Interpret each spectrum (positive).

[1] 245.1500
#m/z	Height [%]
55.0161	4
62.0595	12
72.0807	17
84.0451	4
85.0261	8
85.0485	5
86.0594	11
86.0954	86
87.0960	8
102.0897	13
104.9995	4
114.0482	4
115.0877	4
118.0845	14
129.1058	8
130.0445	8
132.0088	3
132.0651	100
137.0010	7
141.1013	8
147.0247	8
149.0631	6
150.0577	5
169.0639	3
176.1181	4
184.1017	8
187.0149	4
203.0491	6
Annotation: C11H21N2O4+; most likely C11H20N2O4 as [M+H]+. No structure assigned. This scan alone may not settle the call. (p = 0.81). Eluted at 5.4 min.
Annotated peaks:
m/z 62.0595 C2H8NO+
m/z 72.0807 C4H10N+
m/z 86.0594 C4H8NO+
m/z 86.0954 C5H12N+
m/z 132.0651 C5H10NO3+
m/z 141.1013 C7H13N2O+
Chance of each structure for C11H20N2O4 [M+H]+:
29% CC(C)CC(N)C(=O)N1CC(O)CC1C(=O)O
18% isoleucyl-hydroxyproline, CCC(C)C(N)C(=O)N1CC(O)CC1C(=O)O
7% 4-(2-amino-3-methylpentanoyl)morpholine-3-carboxylic acid, CCC(C)C(N)C(=O)N1CCOCC1C(=O)O
46% not listed

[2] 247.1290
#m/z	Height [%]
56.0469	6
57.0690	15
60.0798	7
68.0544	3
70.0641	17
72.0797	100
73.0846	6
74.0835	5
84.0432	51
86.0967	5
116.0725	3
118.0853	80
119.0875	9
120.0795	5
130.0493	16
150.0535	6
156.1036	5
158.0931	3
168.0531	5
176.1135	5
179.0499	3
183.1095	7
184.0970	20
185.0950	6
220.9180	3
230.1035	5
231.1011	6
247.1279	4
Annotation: [M+H]+ of C10H18N2O5; best candidate, uncertain: gamma-glutamylvaline, CC(C)C(NC(=O)CCC(N)C(=O)O)C(=O)O. (p = 0.68). Eluted at 5.5 min.
Annotated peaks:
m/z 57.0690 C4H9+
m/z 60.0798 C3H10N+
m/z 70.0641 C4H8N+
m/z 72.0797 C4H10N+
m/z 84.0432 C4H6NO+
m/z 86.0967 C5H12N+
m/z 118.0853 C5H12NO2+
m/z 120.0795 C8H10N+
m/z 130.0493 C5H8NO3+
m/z 184.0970 C9H14NO3+ (loss of CH5NO2)
m/z 247.1279 C10H19N2O5+ (precursor)
Chance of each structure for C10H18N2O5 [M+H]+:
68% gamma-glutamylvaline, CC(C)C(NC(=O)CCC(N)C(=O)O)C(=O)O
4% 2-amino-5-[[(1S)-1-carboxybutyl]amino]-5-oxopentanoic acid, CCCC(NC(=O)CCC(N)C(=O)O)C(=O)O
28% not listed

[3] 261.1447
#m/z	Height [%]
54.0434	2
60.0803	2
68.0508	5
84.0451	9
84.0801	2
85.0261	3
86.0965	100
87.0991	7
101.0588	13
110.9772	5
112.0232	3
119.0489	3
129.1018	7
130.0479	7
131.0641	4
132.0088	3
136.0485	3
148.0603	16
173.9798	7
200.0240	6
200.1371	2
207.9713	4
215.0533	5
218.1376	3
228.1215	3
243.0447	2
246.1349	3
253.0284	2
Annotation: [M+H]+ of C11H20N2O5; a weak lead is Leu-Glu, CC(C)CC(N)C(=O)NC(CCC(=O)O)C(=O)O or something close to it. (p = 0.69). Eluted at 4.0 min.
Annotated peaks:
m/z 84.0451 C4H6NO+
m/z 86.0965 C5H12N+
m/z 101.0588 C5H9O2+
m/z 129.1018 C6H13N2O+
m/z 148.0603 C5H10NO4+
Chance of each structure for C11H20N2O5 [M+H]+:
16% Isoleucylglutamate, CCC(C)C(N)C(=O)NC(CCC(=O)O)C(=O)O
8% Leu-Glu, CC(C)CC(N)C(=O)NC(CCC(=O)O)C(=O)O
76% not listed

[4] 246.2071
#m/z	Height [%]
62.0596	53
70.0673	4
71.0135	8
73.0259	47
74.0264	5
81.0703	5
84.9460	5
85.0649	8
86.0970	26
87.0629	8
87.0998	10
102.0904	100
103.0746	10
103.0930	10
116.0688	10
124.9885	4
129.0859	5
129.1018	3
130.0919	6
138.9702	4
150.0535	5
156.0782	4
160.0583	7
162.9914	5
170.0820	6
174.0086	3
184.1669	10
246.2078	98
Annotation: By mass alone: 86.0970 C5H12N+, 85.0649 C5H9O+, 62.0596 C2H8NO+. Often a marker: 86.0970 (leucine or isoleucine immonium); isomers are possible. Eluted at 5.3 min.

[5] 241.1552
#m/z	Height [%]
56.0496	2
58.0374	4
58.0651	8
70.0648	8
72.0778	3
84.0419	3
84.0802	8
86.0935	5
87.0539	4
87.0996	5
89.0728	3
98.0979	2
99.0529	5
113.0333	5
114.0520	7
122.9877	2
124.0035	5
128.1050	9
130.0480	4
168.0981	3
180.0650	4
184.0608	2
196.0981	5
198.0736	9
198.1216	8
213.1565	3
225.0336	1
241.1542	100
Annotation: Tentative composition C12H21N2O3+. Eluted at 3.8 min.

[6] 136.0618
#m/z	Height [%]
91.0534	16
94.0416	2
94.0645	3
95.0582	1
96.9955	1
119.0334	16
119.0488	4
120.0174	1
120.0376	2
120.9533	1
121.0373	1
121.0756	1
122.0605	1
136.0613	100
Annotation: The ion is C5H6N5+. This scan alone may not settle the call. Eluted at 3.9 min.

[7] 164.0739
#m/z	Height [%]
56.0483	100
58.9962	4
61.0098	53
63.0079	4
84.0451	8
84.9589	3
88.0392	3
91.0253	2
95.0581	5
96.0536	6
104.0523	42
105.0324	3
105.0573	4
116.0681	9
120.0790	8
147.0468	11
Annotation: The ion is C6H14NO2S+. This scan alone may not settle the call. (p = 0.94). Eluted at 5.3 min.
Annotated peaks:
m/z 61.0098 C2H5S+
m/z 84.0451 C4H6NO+ (loss of C2H8OS)
m/z 104.0523 C4H10NS+ (loss of C2H4O2)
m/z 147.0468 C6H11O2S+ (loss of NH3)

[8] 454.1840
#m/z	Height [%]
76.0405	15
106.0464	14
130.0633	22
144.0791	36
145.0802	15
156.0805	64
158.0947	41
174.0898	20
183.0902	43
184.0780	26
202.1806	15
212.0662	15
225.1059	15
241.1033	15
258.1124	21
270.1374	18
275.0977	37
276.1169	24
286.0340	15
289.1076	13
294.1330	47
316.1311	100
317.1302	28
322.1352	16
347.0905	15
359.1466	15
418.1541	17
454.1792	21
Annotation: C20H28N3O9+; most likely C20H27N3O9 as [M+H]+. No structure assigned. This scan alone may not settle the call. (p = 0.85). Eluted at 5.5 min.
Annotated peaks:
m/z 156.0805 C11H10N+
m/z 183.0902 C12H11N2+
m/z 212.0662 C8H10N3O4+
m/z 241.1033 C7H17N2O7+
m/z 258.1124 C15H16NO3+
m/z 275.0977 C11H17NO7+•
m/z 276.1169 C10H18N3O6+
m/z 289.1076 C16H17O5+
m/z 294.1330 C15H20NO5+
m/z 316.1311 C18H20O5+•
m/z 359.1466 C18H21N3O5+•
m/z 454.1792 C20H28N3O9+ (precursor)

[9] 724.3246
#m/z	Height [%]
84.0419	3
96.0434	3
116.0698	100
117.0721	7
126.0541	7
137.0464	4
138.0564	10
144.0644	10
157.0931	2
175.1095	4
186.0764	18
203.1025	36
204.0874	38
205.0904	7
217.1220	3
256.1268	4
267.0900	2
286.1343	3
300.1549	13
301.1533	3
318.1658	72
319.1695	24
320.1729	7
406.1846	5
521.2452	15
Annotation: Precursor loses C8H13NO5 to 521.2452. By mass alone: 144.0644 C6H10NO3+, 116.0698 C5H10NO2+. Eluted at 5.5 min.

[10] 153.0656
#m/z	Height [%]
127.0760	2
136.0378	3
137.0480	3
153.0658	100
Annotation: Tentative composition C7H9N2O2+. Eluted at 4.3 min.

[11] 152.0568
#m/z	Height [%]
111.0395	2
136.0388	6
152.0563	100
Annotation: Tentative composition C5H6N5O+. This scan alone may not settle the call. Eluted at 4.3 min.

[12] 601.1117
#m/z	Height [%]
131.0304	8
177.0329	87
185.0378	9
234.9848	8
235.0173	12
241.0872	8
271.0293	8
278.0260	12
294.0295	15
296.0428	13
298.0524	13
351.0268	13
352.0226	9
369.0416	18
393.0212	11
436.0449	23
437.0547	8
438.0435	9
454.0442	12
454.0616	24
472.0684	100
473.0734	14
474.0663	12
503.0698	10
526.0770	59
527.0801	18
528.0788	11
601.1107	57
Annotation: Precursor loses C2H5NO2 to 526.0770, C5H7NO3 to 472.0684. Eluted at 5.2 min.

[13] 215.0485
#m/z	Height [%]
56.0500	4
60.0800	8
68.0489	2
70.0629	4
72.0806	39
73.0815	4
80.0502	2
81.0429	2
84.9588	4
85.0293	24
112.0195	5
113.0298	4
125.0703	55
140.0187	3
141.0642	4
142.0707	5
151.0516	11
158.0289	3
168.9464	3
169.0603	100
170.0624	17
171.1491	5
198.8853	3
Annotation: Tentative composition C8H11N2O3S+. The call may need more than this one scan. (p = 0.66). Eluted at 5.1 min.
Annotated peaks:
m/z 125.0703 C6H9N2O+ (loss of C2H2O2S)
m/z 169.0603 C7H9N2O3+ (loss of CH2S)

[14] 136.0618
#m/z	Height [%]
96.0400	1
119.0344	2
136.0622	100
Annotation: The ion is C5H6N5+. This scan alone may not settle the call. (p = 0.94). Eluted at 3.9 min.
Annotated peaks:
m/z 119.0344 C5H3N4+ (loss of NH3)
m/z 136.0622 C5H6N5+ (precursor)

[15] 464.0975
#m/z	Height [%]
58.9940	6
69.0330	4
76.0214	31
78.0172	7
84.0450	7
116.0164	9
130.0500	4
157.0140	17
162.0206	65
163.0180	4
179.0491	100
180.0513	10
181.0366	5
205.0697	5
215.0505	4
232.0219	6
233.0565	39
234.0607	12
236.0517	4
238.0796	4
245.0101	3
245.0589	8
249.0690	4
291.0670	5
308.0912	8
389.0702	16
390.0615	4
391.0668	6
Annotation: By mass alone: 84.0450 C4H6NO+. Ranked ion formulas (unconfirmed): C16H22N3O11S+, score 0.10. Eluted at 5.2 min.

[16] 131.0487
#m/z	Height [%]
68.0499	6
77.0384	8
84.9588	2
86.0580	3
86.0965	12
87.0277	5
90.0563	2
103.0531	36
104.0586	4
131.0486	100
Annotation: Precursor loses CO to 103.0531. By mass alone: 103.0531 C8H7+, 77.0384 C6H5+, 68.0499 C4H6N+. Eluted at 5.6 min.

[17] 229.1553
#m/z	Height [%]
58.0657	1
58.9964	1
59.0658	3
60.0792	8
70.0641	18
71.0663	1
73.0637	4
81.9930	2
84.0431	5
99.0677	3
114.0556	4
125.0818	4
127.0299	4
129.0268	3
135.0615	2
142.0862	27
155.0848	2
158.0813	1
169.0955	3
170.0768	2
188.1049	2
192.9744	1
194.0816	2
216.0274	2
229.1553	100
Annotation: Tentative composition C11H21N2O3+. (p = 0.56). Eluted at 4.2 min.
Annotated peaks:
m/z 58.0657 C3H8N+
m/z 70.0641 C4H8N+
m/z 73.0637 C4H9O+
m/z 81.9930 C3NO2+
m/z 114.0556 C5H8NO2+
m/z 142.0862 C7H12NO2+ (loss of C4H9NO)
m/z 158.0813 C7H12NO3+ (loss of C4H9N)
m/z 229.1553 C11H21N2O3+ (precursor)

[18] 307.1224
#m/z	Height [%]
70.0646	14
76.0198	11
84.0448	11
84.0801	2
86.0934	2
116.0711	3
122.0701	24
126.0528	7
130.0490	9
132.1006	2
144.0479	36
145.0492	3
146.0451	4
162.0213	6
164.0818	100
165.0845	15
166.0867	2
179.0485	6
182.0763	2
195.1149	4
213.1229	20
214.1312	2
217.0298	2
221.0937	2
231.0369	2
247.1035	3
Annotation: Tentative composition C14H19N4O2S+. (p = 0.77). Eluted at 5.5 min.
Annotated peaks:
m/z 70.0646 C4H8N+
m/z 84.0448 C4H6NO+
m/z 122.0701 C6H8N3+
m/z 144.0479 C6H10NOS+
m/z 164.0818 C8H10N3O+
Chance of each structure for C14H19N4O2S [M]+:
16% CC(=O)Nc1nc(C)ncc1C[n+]1csc(CCO)c1C (in silico)
8% CC(=O)OCCc1sc[n+](Cc2cnc(C)nc2N)c1C
3% CC(=O)Nc1ccc(C[n+]2csc(CCO)c2C)c(N)n1
73% not listed

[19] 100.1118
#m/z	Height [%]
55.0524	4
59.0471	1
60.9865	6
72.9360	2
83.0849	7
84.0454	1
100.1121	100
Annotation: Precursor loses NH3 to 83.0849. By mass alone: 83.0849 C6H11+. Eluted at 4.4 min.

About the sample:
Source: Homo sapiens
Instrument: 6545 Q-TOF LC/MS
Preparation in this study: 5 million A549 cells extracted with cold methanol/water, lyophilized, redissolved in acetonitrile/water; Agilent 1290 UHPLC with Poroshell 120 SB-C18 column, Agilent 6545 Q-TOF.
Strain: A549
Material: lung cancer cell lysate
Study: Metabolomics Workbench ST001610 - GNPS Control (DMSO 0.1%; v/v) and 10 uM DRB18 treated A549 lung cancer cells in vitro for 48 hours
